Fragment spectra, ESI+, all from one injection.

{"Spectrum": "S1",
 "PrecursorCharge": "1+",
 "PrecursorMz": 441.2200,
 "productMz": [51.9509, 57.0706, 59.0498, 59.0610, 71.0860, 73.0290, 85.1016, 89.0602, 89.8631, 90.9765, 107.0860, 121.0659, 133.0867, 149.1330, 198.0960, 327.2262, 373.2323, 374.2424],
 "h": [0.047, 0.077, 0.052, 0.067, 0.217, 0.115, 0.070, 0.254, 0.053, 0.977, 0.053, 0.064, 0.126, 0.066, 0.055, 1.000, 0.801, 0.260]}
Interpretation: Low-mass fragments fit 149.1330 C11H17+, 121.0659 C8H9O+, 107.0860 C8H11+, 89.0602 C4H9O2+, 85.1016 C6H13+, 73.0290 C3H5O2+, 71.0860 C5H11+, 59.0610 C2H7N2+, 59.0498 C3H7O+, 57.0706 C4H9+. It comes off at 6.2 min.

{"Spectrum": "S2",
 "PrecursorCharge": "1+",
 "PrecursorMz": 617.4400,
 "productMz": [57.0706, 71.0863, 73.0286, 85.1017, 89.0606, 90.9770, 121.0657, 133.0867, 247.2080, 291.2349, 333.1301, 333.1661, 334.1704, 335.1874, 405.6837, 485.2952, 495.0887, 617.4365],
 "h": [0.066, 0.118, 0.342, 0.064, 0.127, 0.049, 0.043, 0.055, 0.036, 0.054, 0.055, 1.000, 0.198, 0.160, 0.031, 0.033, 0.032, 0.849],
 "annotation": ["C4H9+", "C5H11+", "C3H5O2+", "C6H13+", "", "", "C8H9O+", "", "", "", "C16H22NaO6+", "", "", "C19H27O5+", "", "", "", "C35H62NaO7+ (precursor)"]}
Interpretation: Likely formula C35H62O7 ([M+Na]+, ion C35H62NaO7+). Another ion of the same compound would help confirm this. Estimated probability 0.76. It comes off at 6.1 min.

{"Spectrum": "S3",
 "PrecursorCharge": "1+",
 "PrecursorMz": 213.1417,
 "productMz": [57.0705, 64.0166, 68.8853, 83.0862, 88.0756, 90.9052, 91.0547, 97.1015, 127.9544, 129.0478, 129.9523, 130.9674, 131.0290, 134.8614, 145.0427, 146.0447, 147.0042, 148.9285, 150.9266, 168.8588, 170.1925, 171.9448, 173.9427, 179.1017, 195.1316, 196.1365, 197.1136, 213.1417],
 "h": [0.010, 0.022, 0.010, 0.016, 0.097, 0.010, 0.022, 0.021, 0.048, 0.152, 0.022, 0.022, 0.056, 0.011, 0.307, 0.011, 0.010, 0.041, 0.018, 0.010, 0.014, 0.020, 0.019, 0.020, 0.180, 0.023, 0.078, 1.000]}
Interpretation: Mass differences fit H2O to 195.1316. Low-mass fragments fit 97.1015 C7H13+, 83.0862 C6H11+. It comes off at 6.0 min.

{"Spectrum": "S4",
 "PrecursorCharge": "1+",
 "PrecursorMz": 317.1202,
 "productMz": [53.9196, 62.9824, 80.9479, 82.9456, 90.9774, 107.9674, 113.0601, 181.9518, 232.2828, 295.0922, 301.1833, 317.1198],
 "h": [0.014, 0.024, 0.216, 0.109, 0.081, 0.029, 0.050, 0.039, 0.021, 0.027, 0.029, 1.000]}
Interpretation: Tentative composition C12H22NaO8+. Another ion of the same compound would help confirm this. It comes off at 6.1 min.

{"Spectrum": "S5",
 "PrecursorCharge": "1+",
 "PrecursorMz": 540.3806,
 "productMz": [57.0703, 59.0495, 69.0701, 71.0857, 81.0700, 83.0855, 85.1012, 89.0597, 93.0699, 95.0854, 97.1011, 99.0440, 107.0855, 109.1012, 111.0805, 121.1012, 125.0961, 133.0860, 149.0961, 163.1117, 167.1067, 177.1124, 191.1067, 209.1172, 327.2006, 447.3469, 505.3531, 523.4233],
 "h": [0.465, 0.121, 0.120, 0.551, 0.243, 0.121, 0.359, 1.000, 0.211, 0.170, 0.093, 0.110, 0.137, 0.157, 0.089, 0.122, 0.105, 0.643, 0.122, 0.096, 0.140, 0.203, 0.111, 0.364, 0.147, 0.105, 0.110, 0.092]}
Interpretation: Low-mass fragments fit 121.1012 C9H13+, 109.1012 C8H13+, 107.0855 C8H11+, 97.1011 C7H13+, 95.0854 C7H11+, 93.0699 C7H9+, 89.0597 C4H9O2+, 85.1012 C6H13+, 83.0855 C6H11+, 81.0700 C6H9+, 71.0857 C5H11+, 69.0701 C5H9+, 59.0495 C3H7O+, 57.0703 C4H9+. It comes off at 5.5 min.

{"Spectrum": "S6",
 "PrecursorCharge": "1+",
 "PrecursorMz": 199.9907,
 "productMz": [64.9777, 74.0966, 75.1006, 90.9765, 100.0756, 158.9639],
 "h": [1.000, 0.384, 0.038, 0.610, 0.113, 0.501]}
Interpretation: Reads as inorganic or metal-containing ion. Estimated probability 0.80. It comes off at 6.1 min.

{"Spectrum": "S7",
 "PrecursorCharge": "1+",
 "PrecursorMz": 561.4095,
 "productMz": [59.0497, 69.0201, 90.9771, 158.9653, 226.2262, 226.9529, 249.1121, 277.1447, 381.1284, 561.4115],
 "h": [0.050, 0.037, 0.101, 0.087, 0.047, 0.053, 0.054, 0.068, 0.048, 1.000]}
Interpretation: Tentative composition C32H58NaO6+. Another ion of the same compound would help confirm this. It comes off at 6.1 min.

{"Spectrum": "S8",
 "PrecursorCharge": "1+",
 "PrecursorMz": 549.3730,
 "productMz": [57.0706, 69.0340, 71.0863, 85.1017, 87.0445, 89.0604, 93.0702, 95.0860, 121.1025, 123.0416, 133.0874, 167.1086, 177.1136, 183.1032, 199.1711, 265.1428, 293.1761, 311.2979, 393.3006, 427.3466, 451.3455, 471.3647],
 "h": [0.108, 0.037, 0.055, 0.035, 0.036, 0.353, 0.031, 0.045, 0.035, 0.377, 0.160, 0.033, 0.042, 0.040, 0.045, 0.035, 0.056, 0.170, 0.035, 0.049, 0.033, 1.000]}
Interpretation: Tentative composition C30H54NaO7+. Another ion of the same compound would help confirm this. It comes off at 5.9 min.

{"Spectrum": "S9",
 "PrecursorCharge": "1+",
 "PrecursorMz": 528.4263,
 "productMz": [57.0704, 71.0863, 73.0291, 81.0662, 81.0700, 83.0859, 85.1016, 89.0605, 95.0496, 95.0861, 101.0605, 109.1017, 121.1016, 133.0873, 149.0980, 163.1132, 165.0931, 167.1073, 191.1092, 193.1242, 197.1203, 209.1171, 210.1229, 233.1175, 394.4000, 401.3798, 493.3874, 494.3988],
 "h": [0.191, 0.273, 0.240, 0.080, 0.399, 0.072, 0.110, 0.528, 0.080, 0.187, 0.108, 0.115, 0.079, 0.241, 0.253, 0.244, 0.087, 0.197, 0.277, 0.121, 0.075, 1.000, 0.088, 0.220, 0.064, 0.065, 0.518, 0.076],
 "annotation": ["C4H9+", "C5H11+", "C3H5O2+", "", "C6H9+", "C6H11+", "C6H13+", "", "C6H7O+", "C7H11+", "C5H9O2+", "C8H13+", "C9H13+", "", "", "", "", "C10H15O2+", "", "", "", "C12H17O3+", "", "C14H17O3+", "", "C28H49O+", "C30H53O5+ (loss of H2O + NH3)", ""]}
Interpretation: Ion formula C30H58NO6+; adduct and structure open. This scan alone may not settle the call. Estimated probability 0.96. It comes off at 6.0 min.

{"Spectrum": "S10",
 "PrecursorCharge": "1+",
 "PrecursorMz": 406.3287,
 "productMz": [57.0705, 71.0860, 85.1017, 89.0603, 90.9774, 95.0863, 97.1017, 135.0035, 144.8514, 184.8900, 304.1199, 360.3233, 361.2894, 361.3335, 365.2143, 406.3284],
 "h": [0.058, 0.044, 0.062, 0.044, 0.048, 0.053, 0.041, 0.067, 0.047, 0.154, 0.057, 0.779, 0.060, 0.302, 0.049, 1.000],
 "annotation": ["C4H9+", "C5H11+", "C6H13+", "", "", "C7H11+", "C7H13+", "", "", "", "", "C24H42NO+ (loss of CH2O2)", "", "", "", "C25H44NO3+ (precursor)"]}
Interpretation: Tentative composition C25H44NO3+. This scan alone may not settle the call. Estimated probability 0.70. It comes off at 6.0 min.
Ranked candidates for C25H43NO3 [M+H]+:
  2-amino-3-(4-hexadecoxyphenyl)propanoic acid, CCCCCCCCCCCCCCCCOc1ccc(CC(N)C(=O)O)cc1 13%
  2-(hexadecylamino)-3-(4-hydroxyphenyl)propanoic acid, CCCCCCCCCCCCCCCCNC(Cc1ccc(O)cc1)C(=O)O 6%
  other 81%

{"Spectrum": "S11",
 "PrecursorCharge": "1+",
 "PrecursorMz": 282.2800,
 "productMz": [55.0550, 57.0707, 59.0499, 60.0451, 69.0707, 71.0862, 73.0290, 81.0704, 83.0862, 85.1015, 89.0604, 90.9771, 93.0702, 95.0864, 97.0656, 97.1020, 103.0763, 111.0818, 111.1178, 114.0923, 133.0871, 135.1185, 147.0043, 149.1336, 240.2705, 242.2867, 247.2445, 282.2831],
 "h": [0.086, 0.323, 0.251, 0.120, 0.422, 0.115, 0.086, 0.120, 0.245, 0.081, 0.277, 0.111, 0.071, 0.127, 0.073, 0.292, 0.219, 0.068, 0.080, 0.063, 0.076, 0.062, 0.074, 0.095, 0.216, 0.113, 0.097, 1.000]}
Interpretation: Mass differences fit H2O + NH3 to 247.2445, C2H2O to 240.2705. Low-mass fragments fit 114.0923 C6H12NO+, 111.1178 C8H15+, 97.1020 C7H13+, 97.0656 C6H9O+, 95.0864 C7H11+, 85.1015 C6H13+, 83.0862 C6H11+, 81.0704 C6H9+, 73.0290 C3H5O2+, 71.0862 C5H11+, 69.0707 C5H9+, 60.0451 C2H6NO+, 59.0499 C3H7O+, 57.0707 C4H9+, 55.0550 C4H7+. It comes off at 6.1 min.

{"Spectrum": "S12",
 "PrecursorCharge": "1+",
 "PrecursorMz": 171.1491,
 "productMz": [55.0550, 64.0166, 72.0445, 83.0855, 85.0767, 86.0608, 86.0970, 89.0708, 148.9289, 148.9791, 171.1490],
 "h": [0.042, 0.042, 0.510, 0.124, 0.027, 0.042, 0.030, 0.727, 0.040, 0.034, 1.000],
 "annotation": ["C4H7+", "", "C3H6NO+ (loss of C6H13N)", "C6H11+ (loss of C3H8N2O)", "", "C4H8NO+ (loss of C5H11N)", "C5H12N+ (loss of C4H7NO)", "C3H9N2O+ (loss of C6H10)", "", "", "C9H19N2O+ (precursor)"]}
Interpretation: Likely formula C9H18N2O ([M+H]+, ion C9H19N2O+). Estimated probability 0.89. It comes off at 5.8 min.
Ranked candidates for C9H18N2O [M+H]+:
  3-Cyclohexyl-1,1-dimethylurea, CN(C)C(=O)NC1CCCCC1 28%
  other 72%

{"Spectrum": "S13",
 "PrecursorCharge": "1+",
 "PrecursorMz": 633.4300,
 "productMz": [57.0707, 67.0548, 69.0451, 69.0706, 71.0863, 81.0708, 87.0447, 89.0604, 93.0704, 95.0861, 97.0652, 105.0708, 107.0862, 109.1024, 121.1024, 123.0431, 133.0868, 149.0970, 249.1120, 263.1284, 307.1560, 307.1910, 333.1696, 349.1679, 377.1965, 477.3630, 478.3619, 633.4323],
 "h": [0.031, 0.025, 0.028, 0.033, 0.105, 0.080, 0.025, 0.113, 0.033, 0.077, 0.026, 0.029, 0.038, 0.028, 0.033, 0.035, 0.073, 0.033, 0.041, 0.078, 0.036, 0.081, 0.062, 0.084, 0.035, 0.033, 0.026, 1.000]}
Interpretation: Low-mass fragments fit 149.0970 C10H13O+, 121.1024 C9H13+, 109.1024 C8H13+, 107.0862 C8H11+, 105.0708 C8H9+, 95.0861 C7H11+, 93.0704 C7H9+, 89.0604 C4H9O2+, 87.0447 C4H7O2+, 81.0708 C6H9+, 71.0863 C5H11+, 69.0706 C5H9+, 69.0451 C3H5N2+, 67.0548 C5H7+, 57.0707 C4H9+. It comes off at 5.8 min.

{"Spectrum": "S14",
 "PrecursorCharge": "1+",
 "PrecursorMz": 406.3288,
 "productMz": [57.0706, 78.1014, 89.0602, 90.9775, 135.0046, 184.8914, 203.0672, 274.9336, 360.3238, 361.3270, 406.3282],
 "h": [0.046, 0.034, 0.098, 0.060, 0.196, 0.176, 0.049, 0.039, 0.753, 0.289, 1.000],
 "annotation": ["C4H9+", "", "", "", "", "", "", "", "C22H43NNaO+ (loss of CH2O2)", "", "C23H45NNaO3+ (precursor)"]}
Interpretation: Tentative composition C23H45NNaO3+. Another ion of the same compound would help confirm this. Estimated probability 0.74. It comes off at 6.2 min.

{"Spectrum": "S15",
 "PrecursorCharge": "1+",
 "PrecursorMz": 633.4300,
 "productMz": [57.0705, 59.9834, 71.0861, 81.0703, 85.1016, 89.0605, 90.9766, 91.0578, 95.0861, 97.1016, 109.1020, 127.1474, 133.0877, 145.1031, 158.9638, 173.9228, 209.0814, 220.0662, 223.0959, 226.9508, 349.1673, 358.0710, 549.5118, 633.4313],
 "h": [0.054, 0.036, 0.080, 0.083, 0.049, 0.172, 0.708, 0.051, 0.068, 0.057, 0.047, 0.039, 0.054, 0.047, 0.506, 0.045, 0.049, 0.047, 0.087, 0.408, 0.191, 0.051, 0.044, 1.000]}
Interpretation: Tentative composition C35H62NaO8+. Another ion of the same compound would help confirm this. Some main peaks are unassigned, so the spectrum may be mixed. It comes off at 6.0 min.

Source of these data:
Source: Homo sapiens
Acquired on: Q Exactive
Preparation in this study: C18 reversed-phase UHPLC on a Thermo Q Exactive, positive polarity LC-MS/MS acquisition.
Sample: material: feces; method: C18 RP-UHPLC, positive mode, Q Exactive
Dataset: ONR HumanStudy
Tags: Sleep
